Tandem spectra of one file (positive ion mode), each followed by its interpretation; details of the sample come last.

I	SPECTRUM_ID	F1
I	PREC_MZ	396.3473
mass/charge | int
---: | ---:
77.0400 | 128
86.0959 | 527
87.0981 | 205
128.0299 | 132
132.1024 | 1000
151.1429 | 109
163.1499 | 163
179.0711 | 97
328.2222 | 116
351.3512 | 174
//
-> Likely the lipid FA 18:1 amide of leucine (C24H45NO3, [M+H]+). Confidence 0.76. tR 421 s.
Peak assignments: m/z 86.0959 C5H12N+; m/z 132.1024 C6H14NO2+

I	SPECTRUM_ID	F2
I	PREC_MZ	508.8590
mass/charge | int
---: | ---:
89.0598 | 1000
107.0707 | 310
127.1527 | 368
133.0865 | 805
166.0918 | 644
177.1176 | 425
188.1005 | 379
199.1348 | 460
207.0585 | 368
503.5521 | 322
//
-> Low-mass fragments fit 133.0865 C6H13O3+, 107.0707 C4H11O3+, 89.0598 C4H9O2+. tR 399 s.

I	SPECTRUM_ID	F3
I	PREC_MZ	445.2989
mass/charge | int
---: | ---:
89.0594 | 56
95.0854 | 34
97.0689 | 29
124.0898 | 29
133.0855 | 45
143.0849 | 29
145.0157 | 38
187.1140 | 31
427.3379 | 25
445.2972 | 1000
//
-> Low-mass fragments fit 143.0849 C11H11+, 95.0854 C7H11+, 89.0594 C4H9O2+. tR 401 s.

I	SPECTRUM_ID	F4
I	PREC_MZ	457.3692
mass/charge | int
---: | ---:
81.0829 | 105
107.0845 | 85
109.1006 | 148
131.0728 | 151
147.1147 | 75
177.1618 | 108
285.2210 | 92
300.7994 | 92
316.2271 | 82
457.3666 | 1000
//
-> Best ion formula, uncertain: C30H49O3+. tR 305 s.

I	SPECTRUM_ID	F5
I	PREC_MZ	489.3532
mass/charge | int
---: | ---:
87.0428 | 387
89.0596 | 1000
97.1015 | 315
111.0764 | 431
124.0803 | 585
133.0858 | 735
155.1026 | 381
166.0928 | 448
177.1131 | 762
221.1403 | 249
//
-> Low-mass fragments fit 97.1015 C7H13+, 89.0596 C4H9O2+. tR 398 s.

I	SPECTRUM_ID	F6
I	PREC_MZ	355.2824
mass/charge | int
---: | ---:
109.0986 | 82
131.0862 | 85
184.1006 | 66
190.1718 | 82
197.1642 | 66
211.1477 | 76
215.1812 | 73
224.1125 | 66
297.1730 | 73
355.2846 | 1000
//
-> Best ion formula, uncertain: C21H39O4+. This scan alone may not settle the call. tR 366 s.

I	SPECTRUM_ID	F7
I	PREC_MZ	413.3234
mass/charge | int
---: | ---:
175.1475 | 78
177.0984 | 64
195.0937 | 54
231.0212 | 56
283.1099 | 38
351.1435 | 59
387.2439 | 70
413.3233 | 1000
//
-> Composition C22H46NaO5+; not identified further. This ion alone may not settle the call. tR 393 s.

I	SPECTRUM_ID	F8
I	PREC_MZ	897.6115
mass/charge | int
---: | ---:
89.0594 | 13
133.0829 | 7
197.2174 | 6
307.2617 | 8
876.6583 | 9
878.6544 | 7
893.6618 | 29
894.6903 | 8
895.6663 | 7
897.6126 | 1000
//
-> Low-mass fragments fit 89.0594 C4H9O2+. tR 378 s.

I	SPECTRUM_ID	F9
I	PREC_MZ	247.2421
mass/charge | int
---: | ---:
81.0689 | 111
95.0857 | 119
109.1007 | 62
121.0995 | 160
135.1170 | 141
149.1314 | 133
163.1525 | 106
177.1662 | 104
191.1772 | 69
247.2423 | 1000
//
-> Composition C18H31+; not identified further. May be an in-source fragment. Confidence 0.96. tR 328 s.
Peak assignments: m/z 81.0689 C6H9+; m/z 95.0857 C7H11+; m/z 109.1007 C8H13+; m/z 135.1170 C10H15+; m/z 149.1314 C11H17+; m/z 247.2423 precursor
